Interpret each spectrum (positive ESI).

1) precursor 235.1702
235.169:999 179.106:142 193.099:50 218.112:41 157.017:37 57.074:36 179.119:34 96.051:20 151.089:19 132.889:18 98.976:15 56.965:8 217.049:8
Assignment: Ion formula probably C15H23O2+. The call may need more than this one scan. Retention 2.6 min.

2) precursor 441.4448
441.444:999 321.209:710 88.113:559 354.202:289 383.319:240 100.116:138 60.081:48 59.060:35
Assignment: Fragments with one fitting formula: 88.113 C5H14N+, 60.081 C3H10N+. Formula: undetermined. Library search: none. Retention 2.7 min.

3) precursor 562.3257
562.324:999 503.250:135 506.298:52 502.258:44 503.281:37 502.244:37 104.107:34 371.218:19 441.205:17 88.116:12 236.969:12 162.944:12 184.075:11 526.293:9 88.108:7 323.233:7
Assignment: Probably LPC 18:0, C26H54NO7P, as [M+K]+. Another ion of the same compound would help confirm this. Retention 2.5 min.

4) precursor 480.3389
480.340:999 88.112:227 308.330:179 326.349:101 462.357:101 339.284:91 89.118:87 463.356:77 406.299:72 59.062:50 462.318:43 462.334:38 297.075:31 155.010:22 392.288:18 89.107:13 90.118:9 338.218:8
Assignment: Fragments with one fitting formula: 89.107 C4H13N2+, 88.112 C5H14N+. Formula: undetermined. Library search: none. Retention 3.3 min.

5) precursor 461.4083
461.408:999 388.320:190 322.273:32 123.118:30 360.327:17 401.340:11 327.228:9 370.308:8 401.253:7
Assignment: Fragments with one fitting formula: 123.118 C9H15+. Tentative formulas, best first: C29H53N2O2+ 0.83. If right, neutral C29H52N2O2, [M+H]+. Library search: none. Retention 3.7 min.

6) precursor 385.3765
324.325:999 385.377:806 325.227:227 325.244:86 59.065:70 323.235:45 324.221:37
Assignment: Ion formula probably C23H49N2O2+. Retention 3.1 min.

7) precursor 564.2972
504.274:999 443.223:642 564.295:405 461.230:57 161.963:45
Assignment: Tentative formulas, best first: C28H47NNaO7S+ 0.17; C23H51NO10PS+ 0.09. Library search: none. Retention 2.9 min.

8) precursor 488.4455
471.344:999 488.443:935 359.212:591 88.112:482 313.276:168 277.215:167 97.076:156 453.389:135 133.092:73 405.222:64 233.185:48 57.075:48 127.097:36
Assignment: Fragments with one fitting formula: 97.076 C5H9N2+, 88.112 C5H14N+. Formula: undetermined. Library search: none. Retention 3.5 min.

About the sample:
Organism: Mus musculus
This injection: enos background: +/+; material: sciatic nerve; genotype: db/db; health: diabetic
Project: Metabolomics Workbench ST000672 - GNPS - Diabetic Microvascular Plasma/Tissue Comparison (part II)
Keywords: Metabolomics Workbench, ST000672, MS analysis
